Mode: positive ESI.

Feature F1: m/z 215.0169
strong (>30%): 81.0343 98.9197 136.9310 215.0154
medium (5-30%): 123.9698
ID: Ion formula probably C12H7O2S+. RT 1.4 min.

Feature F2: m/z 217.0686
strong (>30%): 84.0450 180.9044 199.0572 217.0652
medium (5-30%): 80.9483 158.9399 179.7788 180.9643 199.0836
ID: Precursor loses H2O to 199.0572. RT 1.6 min.

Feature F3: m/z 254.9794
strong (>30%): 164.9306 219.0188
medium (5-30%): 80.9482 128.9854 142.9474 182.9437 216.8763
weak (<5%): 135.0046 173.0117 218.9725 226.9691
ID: Reads as inorganic or metal-containing ion. RT 2.0 min.

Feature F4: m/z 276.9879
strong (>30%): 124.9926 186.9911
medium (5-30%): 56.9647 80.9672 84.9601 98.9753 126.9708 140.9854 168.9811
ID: Reads as inorganic or metal-containing ion. RT 2.3 min.

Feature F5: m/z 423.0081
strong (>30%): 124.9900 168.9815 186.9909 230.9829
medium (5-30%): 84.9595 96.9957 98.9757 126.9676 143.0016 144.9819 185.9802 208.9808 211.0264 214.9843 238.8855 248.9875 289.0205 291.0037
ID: Reads as metal adduct ion. RT 2.4 min.

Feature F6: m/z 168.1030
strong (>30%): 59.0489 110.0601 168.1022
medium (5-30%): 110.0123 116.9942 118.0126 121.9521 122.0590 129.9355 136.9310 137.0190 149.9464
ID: Ranked ion formulas (unconfirmed): C9H14NO2+, score 0.08. RT 2.7 min.

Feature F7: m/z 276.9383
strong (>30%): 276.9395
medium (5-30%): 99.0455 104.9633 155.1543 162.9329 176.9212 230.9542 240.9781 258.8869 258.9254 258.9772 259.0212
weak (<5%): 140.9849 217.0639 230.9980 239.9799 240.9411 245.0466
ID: No annotation. RT 2.8 min.

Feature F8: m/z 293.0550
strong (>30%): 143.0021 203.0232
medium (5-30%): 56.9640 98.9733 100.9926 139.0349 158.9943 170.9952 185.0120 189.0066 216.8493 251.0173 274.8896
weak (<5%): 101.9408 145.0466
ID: Ranked ion formulas (unconfirmed): C9H14N2O7P+, score 0.12. RT 2.9 min.

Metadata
Source: Mus musculus
Mass spectrometer: 6545 Q-TOF LC/MS
Study design: Bronchoalveolar lavage fluid from mice with or without induced acute respiratory distress syndrome was analysed by untargeted metabolomics. ARDS mice were treated with engineered extracellular vesicles carrying IL-10 or IL-4, and compared with sham-treated and LPS-only mice and with healthy controls.
Preparation in this study: BALF extracted with chloroform-methanol-water (1:3:1); LC-MS/MS on Agilent 6545 Q-TOF, Poroshell 120 SB-C18 column (2.1 x 100 mm, 2.7 um), positive electrospray.
Sample metadata: latitude and longitude as deposited: 40.00 N, 83.02 W; material: bronchoalveolar lavage fluid; treatment: IL-4 engineered extracellular vesicles; extract: chloroform-methanol-water (1:3:1); health: ARDS (acute respiratory distress syndrome)
Dataset: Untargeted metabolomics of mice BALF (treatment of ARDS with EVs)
